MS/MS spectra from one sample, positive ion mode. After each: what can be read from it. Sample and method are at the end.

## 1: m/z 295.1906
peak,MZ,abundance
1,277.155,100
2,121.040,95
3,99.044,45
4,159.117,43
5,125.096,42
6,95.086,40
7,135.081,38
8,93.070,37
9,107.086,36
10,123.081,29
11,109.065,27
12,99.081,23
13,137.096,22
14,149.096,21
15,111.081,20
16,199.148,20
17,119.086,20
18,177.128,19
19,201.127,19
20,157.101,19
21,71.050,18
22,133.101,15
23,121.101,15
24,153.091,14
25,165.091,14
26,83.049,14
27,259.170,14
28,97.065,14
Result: C17H27O4+; most likely C17H26O4 as [M+H]+. No structure assigned. Retention time: 3.0 min.
Peaks:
- 259.170 = C17H23O2+ loss of 2 H2O
- 201.127 = C14H17O+ loss of C3H10O3
- 199.148 = C15H19+ loss of C2H8O4
- 177.128 = C12H17O+
- 165.091 = C10H13O2+
- 159.117 = C12H15+
- 157.101 = C12H13+
- 153.091 = C9H13O2+
- 149.096 = C10H13O+
- 137.096 = C9H13O+
- 135.081 = C9H11O+
- 133.101 = C10H13+
- 125.096 = C8H13O+
- 123.081 = C8H11O+
- 121.101 = C9H13+
- 119.086 = C9H11+
- 111.081 = C7H11O+
- 109.065 = C7H9O+
- 107.086 = C8H11+
- 99.081 = C6H11O+
- 99.044 = C5H7O2+
- 97.065 = C6H9O+
- 95.086 = C7H11+
- 93.070 = C7H9+
- 83.049 = C5H7O+
- 71.050 = C4H7O+

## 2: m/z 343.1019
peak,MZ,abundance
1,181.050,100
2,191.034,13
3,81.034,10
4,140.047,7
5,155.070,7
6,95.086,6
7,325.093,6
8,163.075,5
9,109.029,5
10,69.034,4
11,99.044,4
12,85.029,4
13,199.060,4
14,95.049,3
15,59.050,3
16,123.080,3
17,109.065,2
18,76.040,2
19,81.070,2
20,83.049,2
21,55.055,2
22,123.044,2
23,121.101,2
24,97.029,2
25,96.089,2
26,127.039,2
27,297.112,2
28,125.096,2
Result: [M+H-H2O]+ of C15H20O10; a weak lead is COc1cc(C(=O)OCC2OC(O)C(O)C(O)C2O)cc(OC)c1O or something close to it. Retention time: 3.0 min.
Ranked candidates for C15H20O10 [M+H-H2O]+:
- 0.56 COc1cc(C(=O)OCC2OC(O)C(O)C(O)C2O)cc(OC)c1O
- 0.05 Benzoic acid + 1O, 2MeO, O-Hex, COc1cc(C(=O)OC2OC(CO)C(O)C(O)C2O)cc(OC)c1O
- 0.39 something else
Peaks:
- 325.093 = C15H17O8+ loss of H2O
- 191.034 = C10H7O4+
- 181.050 = C9H9O4+
- 163.075 = C10H11O2+
- 155.070 = C8H11O3+
- 109.029 = C6H5O2+
- 95.086 = C7H11+
- 81.034 = C5H5O+
- 69.034 = C4H5O+

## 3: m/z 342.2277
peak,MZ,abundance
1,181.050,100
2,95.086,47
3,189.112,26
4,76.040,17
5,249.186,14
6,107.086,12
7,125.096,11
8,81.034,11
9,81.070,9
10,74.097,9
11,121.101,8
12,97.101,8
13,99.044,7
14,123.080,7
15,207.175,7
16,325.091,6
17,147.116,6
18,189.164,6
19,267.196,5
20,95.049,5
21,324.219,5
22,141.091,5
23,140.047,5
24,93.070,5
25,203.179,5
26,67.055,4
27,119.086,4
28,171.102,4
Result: Ion formula probably C18H32NO5+. Another ion of the same compound would help confirm this. Retention time: 3.0 min.
Peaks:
- 267.196 = C16H27O3+ loss of C2H5NO2
- 249.186 = C16H25O2+ loss of C2H7NO3
- 207.175 = C14H23O+
- 203.179 = C15H23+
- 189.164 = C14H21+
- 189.112 = C9H17O4+
- 181.050 = C9H9O4+
- 171.102 = C9H15O3+
- 147.116 = C11H15+
- 141.091 = C8H13O2+
- 125.096 = C8H13O+
- 123.080 = C8H11O+
- 121.101 = C9H13+
- 119.086 = C9H11+
- 107.086 = C8H11+
- 99.044 = C5H7O2+
- 97.101 = C7H13+
- 95.086 = C7H11+
- 95.049 = C6H7O+
- 93.070 = C7H9+
- 81.070 = C6H9+
- 81.034 = C5H5O+
- 67.055 = C5H7+

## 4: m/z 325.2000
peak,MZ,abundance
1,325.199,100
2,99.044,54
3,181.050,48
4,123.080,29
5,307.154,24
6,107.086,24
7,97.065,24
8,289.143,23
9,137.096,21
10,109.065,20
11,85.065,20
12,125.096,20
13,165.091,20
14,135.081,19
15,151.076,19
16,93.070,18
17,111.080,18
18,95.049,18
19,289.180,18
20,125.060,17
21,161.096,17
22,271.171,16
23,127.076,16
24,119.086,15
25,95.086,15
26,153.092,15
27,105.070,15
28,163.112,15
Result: Mass differences fit 2 H2O to 289.180. By mass alone: 163.112 C11H15O+, 151.076 C9H11O2+, 137.096 C9H13O+, 135.081 C9H11O+, 127.076 C7H11O2+, 125.096 C8H13O+, 125.060 C7H9O2+, 123.080 C8H11O+, 119.086 C9H11+, 111.080 C7H11O+, 109.065 C7H9O+, 107.086 C8H11+, 105.070 C8H9+, 99.044 C5H7O2+, 97.065 C6H9O+, 95.086 C7H11+, 95.049 C6H7O+, 93.070 C7H9+, 85.065 C5H9O+. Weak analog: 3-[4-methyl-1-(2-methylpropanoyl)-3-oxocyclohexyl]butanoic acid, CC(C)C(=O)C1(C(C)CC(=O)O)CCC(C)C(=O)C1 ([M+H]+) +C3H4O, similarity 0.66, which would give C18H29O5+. Retention time: 3.0 min.

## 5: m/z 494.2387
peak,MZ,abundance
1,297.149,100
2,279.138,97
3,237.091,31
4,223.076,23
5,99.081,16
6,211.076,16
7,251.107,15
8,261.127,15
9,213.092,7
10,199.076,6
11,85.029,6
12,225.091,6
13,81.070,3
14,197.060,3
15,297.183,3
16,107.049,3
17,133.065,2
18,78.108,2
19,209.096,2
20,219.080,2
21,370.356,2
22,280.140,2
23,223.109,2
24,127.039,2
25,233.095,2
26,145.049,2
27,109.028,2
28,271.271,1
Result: [M+NH4]+ of C25H32O9; a weak lead is OCC1OC(OC2CCc3ccc(O)c(c3)-c3cc(ccc3O)CCC(O)C2)C(O)C(O)C1O or something close to it. Retention time: 3.1 min.
Ranked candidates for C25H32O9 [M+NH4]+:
- 0.26 OCC1OC(OC2CCc3ccc(O)c(c3)-c3cc(ccc3O)CCC(O)C2)C(O)C(O)C1O
- 0.74 something else
Peaks:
- 297.149 = C19H21O3+
- 261.127 = C19H17O+
- 251.107 = C17H15O2+
- 237.091 = C16H13O2+
- 225.091 = C15H13O2+
- 223.076 = C15H11O2+
- 213.092 = C14H13O2+
- 211.076 = C14H11O2+
- 199.076 = C13H11O2+
- 99.081 = C6H11O+
- 85.029 = C4H5O2+

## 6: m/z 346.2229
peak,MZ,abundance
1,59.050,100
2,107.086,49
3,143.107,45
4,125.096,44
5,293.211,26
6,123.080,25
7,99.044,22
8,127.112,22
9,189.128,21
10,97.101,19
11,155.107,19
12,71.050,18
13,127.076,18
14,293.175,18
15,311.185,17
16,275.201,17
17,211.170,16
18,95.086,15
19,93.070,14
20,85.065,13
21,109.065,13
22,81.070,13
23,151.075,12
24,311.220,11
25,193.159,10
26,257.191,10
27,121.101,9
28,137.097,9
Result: C17H32NO6+; most likely C17H28O6 as [M+NH4]+. No structure assigned. Retention time: 3.2 min.
Peaks:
- 311.185 = C17H27O5+ loss of H2O + NH3
- 293.175 = C17H25O4+ loss of 2 H2O + NH3
- 211.170 = C13H23O2+
- 193.159 = C13H21O+
- 189.128 = C13H17O+
- 155.107 = C9H15O2+
- 151.075 = C9H11O2+
- 143.107 = C8H15O2+
- 137.097 = C9H13O+
- 127.112 = C8H15O+
- 127.076 = C7H11O2+
- 125.096 = C8H13O+
- 123.080 = C8H11O+
- 121.101 = C9H13+
- 109.065 = C7H9O+
- 107.086 = C8H11+
- 99.044 = C5H7O2+
- 97.101 = C7H13+
- 95.086 = C7H11+
- 93.070 = C7H9+
- 85.065 = C5H9O+
- 81.070 = C6H9+
- 71.050 = C4H7O+
- 59.050 = C3H7O+

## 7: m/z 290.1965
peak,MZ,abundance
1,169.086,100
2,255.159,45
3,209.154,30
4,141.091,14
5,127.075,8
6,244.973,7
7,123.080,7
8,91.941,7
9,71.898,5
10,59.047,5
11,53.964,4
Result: C14H28NO5+; most likely C14H24O5 as [M+NH4]+. No structure assigned. Some main peaks are unassigned, so the spectrum may be mixed. Retention time: 3.2 min.

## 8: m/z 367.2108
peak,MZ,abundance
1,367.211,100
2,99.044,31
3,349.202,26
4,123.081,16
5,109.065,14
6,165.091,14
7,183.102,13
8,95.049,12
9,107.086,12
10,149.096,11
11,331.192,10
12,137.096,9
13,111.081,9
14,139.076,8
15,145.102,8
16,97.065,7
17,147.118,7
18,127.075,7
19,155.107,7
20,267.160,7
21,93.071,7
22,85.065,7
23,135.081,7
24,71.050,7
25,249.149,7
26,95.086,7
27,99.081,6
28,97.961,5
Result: C18H32NaO6+; most likely C18H32O6 as [M+Na]+. No structure assigned. Retention time: 3.2 min.
Peaks:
- 367.211 = precursor
- 267.160 = C15H23O4+
- 249.149 = C15H21O3+
- 183.102 = C10H15O3+
- 165.091 = C10H13O2+
- 155.107 = C9H15O2+
- 149.096 = C10H13O+
- 147.118 = C11H15+
- 145.102 = C11H13+
- 139.076 = C8H11O2+
- 137.096 = C9H13O+
- 135.081 = C9H11O+
- 127.075 = C7H11O2+
- 123.081 = C8H11O+
- 111.081 = C7H11O+
- 109.065 = C7H9O+
- 107.086 = C8H11+
- 99.081 = C6H11O+
- 99.044 = C5H7O2+
- 97.065 = C6H9O+
- 95.086 = C7H11+
- 95.049 = C6H7O+
- 93.071 = C7H9+
- 85.065 = C5H9O+
- 71.050 = C4H7O+

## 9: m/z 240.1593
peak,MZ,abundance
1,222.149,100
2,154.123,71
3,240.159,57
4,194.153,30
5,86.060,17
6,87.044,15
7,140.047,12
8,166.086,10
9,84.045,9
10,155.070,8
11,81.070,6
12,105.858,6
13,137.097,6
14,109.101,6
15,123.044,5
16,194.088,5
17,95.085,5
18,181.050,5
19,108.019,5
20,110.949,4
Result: C13H22NO3+; most likely C13H21NO3 as [M+H]+. No structure assigned. Retention time: 3.3 min.
Peaks:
- 240.159 = precursor
- 222.149 = C13H20NO2+ loss of H2O
- 194.153 = C12H20NO+ loss of CH2O2
- 166.086 = C9H12NO2+ loss of C4H10O
- 155.070 = C8H11O3+ loss of C5H11N
- 154.123 = C9H16NO+ loss of C4H6O2
- 140.047 = C7H8O3+•
- 137.097 = C9H13O+
- 123.044 = C7H7O2+
- 109.101 = C8H13+
- 95.085 = C7H11+
- 87.044 = C4H7O2+
- 86.060 = C4H8NO+
- 84.045 = C4H6NO+
- 81.070 = C6H9+

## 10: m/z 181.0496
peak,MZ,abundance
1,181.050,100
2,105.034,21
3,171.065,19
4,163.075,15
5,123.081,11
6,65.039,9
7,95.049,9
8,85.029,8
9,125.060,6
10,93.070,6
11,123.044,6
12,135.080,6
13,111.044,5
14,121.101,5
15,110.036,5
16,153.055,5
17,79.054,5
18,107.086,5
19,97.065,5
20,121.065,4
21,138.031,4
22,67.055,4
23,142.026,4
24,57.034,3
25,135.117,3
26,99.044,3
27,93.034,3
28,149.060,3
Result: [M+H-H2O]+ of C9H10O5; best candidate, uncertain: Syringic acid, COc1cc(C(=O)O)cc(OC)c1O. Retention time: 3.3 min.
Ranked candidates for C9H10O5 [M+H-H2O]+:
- 0.53 Syringic acid, COc1cc(C(=O)O)cc(OC)c1O
- 0.03 3-Hydroxy-4,5-dimethoxybenzoic acid, COc1cc(C(=O)O)cc(O)c1OC
- 0.44 something else
Peaks:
- 181.050 = precursor
- 153.055 = C8H9O3+ loss of CO
- 142.026 = C6H6O4+•
- 138.031 = C7H6O3+•
- 125.060 = C7H9O2+ loss of C2O2
- 123.044 = C7H7O2+ loss of C2H2O2
- 111.044 = C6H7O2+ loss of C3H2O2
- 110.036 = C6H6O2+•
- 105.034 = C7H5O+ loss of C2H4O3
- 99.044 = C5H7O2+ loss of C4H2O2
- 97.065 = C6H9O+ loss of C3O3
- 95.049 = C6H7O+ loss of C3H2O3
- 93.070 = C7H9+ loss of C2O4
- 93.034 = C6H5O+ loss of C3H4O3
- 85.029 = C4H5O2+ loss of C5H4O2
- 79.054 = C6H7+
- 67.055 = C5H7+
- 65.039 = C5H5+
- 57.034 = C3H5O+

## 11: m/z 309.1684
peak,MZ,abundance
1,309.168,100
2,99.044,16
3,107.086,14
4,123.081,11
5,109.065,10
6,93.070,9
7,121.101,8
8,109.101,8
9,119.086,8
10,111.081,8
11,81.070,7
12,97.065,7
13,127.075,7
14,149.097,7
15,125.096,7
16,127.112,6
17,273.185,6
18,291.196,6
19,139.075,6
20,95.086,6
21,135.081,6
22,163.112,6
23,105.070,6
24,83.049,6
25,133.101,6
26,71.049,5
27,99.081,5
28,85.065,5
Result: By mass alone: 163.112 C11H15O+, 149.097 C10H13O+, 135.081 C9H11O+, 133.101 C10H13+, 127.112 C8H15O+, 127.075 C7H11O2+, 125.096 C8H13O+, 123.081 C8H11O+, 121.101 C9H13+, 119.086 C9H11+, 111.081 C7H11O+, 109.101 C8H13+, 109.065 C7H9O+, 107.086 C8H11+, 105.070 C8H9+, 99.081 C6H11O+, 99.044 C5H7O2+, 97.065 C6H9O+, 95.086 C7H11+, 93.070 C7H9+, 85.065 C5H9O+, 83.049 C5H7O+, 81.070 C6H9+, 71.049 C4H7O+. Retention time: 3.3 min.

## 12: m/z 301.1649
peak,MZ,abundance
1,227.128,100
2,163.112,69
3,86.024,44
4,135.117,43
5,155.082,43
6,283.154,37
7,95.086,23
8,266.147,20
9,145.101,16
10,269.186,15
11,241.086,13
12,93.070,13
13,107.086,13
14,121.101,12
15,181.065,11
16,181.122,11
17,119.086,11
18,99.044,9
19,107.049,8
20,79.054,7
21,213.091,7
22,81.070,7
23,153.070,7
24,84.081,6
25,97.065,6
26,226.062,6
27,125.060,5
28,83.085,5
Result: C15H25O6+; most likely C15H24O6 as [M+H]+. No structure assigned. Retention time: 3.3 min.
Peaks:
- 283.154 = C15H23O5+ loss of H2O
- 227.128 = C12H19O4+ loss of C3H6O2
- 213.091 = C14H13O2+ loss of CH12O4
- 181.122 = C11H17O2+
- 163.112 = C11H15O+
- 153.070 = C12H9+
- 145.101 = C11H13+
- 135.117 = C10H15+
- 125.060 = C7H9O2+
- 121.101 = C9H13+
- 119.086 = C9H11+
- 107.086 = C8H11+
- 107.049 = C7H7O+
- 99.044 = C5H7O2+
- 97.065 = C6H9O+
- 95.086 = C7H11+
- 93.070 = C7H9+
- 83.085 = C6H11+
- 81.070 = C6H9+
- 79.054 = C6H7+

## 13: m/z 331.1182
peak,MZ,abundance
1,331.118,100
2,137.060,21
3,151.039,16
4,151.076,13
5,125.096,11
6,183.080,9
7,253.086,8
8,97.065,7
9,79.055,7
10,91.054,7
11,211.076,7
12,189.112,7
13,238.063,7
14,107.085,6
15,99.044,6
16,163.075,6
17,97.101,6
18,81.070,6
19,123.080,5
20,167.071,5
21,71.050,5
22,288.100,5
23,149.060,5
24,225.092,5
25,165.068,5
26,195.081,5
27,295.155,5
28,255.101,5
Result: Ion formula probably C18H19O6+. Retention time: 3.3 min.
Peaks:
- 331.118 = precursor
- 288.100 = C16H16O5+•
- 255.101 = C16H15O3+ loss of C2H4O3
- 253.086 = C16H13O3+ loss of C2H6O3
- 238.063 = C15H10O3+•
- 211.076 = C14H11O2+
- 195.081 = C14H11O+
- 183.080 = C13H11O+
- 167.071 = C9H11O3+
- 163.075 = C10H11O2+
- 151.076 = C9H11O2+
- 151.039 = C8H7O3+
- 149.060 = C9H9O2+
- 137.060 = C8H9O2+
- 125.096 = C8H13O+
- 123.080 = C8H11O+
- 107.085 = C8H11+
- 99.044 = C5H7O2+
- 97.101 = C7H13+
- 97.065 = C6H9O+
- 91.054 = C7H7+
- 81.070 = C6H9+
- 79.055 = C6H7+
- 71.050 = C4H7O+

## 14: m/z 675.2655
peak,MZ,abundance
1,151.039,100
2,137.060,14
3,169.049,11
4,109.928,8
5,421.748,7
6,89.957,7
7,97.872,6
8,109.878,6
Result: [M+H]+ of C34H42O14; a weak lead is COc1cc(CC(CO)C(CO)Cc2ccc(OC3OC(COC(=O)c4ccc(O)c(OC)c4)C(O)C(O)C3O)c(OC)c2)ccc1O or something close to it. Retention time: 3.3 min.
Ranked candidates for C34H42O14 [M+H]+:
- 0.41 COc1cc(CC(CO)C(CO)Cc2ccc(OC3OC(COC(=O)c4ccc(O)c(OC)c4)C(O)C(O)C3O)c(OC)c2)ccc1O
- 0.59 something else
Peaks:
- 169.049 = C8H9O4+
- 151.039 = C8H7O3+
- 137.060 = C8H9O2+

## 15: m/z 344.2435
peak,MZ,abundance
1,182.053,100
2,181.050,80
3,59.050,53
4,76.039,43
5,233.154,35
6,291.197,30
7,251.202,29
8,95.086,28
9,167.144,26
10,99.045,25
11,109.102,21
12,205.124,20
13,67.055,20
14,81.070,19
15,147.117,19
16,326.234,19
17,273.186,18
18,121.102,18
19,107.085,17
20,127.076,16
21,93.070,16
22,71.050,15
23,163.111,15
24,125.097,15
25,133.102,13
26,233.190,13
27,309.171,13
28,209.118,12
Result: Composition C18H34NO5+; not identified further. Another ion of the same compound would help confirm this. Retention time: 3.3 min.
Peaks:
- 326.234 = C18H32NO4+ loss of H2O
- 291.197 = C18H27O3+ loss of 2 H2O + NH3
- 273.186 = C18H25O2+ loss of H9NO3
- 233.190 = C16H25O+
- 233.154 = C15H21O2+
- 181.050 = C9H9O4+
- 163.111 = C11H15O+
- 147.117 = C11H15+
- 133.102 = C10H13+
- 127.076 = C7H11O2+
- 125.097 = C8H13O+
- 121.102 = C9H13+
- 109.102 = C8H13+
- 107.085 = C8H11+
- 99.045 = C5H7O2+
- 95.086 = C7H11+
- 93.070 = C7H9+
- 81.070 = C6H9+
- 76.039 = C2H6NO2+
- 71.050 = C4H7O+
- 67.055 = C5H7+
- 59.050 = C3H7O+

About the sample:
Organism or sample type: Homo sapiens
Mass spectrometer: Q Exactive
Material: skin swab
Title: Pharm vs Control Skin study
Tags: Skin, Metabolomics, Drugs
Accession: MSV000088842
